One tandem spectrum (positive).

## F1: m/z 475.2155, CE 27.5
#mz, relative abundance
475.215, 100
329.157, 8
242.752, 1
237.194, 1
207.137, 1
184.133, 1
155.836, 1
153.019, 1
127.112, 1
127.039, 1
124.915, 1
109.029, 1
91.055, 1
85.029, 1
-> Losses from the precursor: C6H10O4 to 329.157. Small ions: 127.112 C8H15O+, 127.039 C6H7O3+, 109.029 C6H5O2+, 85.029 C4H5O2+.

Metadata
Study organism: Punica granatum
MS platform: Q Exactive
Data set: Reference metabolome of Punica granatum, several tissues, redundant spectra removed
